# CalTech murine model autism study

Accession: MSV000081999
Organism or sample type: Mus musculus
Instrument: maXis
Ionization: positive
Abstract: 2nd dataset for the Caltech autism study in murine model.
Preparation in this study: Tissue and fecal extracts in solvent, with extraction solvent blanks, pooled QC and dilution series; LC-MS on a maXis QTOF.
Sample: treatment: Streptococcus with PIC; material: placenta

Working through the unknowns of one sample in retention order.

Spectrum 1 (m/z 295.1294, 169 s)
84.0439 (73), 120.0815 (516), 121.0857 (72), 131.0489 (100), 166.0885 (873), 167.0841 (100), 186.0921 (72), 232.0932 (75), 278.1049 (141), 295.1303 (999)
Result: Tentatively Glutamylphenylalanine, NC(CCC(=O)NC(Cc1ccccc1)C(=O)O)C(=O)O (C14H18N2O5, [M+H]+).

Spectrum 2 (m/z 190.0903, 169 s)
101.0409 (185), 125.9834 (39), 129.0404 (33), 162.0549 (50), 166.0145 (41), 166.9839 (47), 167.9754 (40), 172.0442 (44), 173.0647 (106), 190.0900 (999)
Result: Tentative composition C8H16NO2S+. This spectrum alone may not be enough to confirm it.

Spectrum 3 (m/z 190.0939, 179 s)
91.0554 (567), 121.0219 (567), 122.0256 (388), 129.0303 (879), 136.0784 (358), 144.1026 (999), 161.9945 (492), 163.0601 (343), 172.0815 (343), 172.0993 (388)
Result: Low-mass fragments fit 144.1026 C7H14NO2+. No confident formula. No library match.
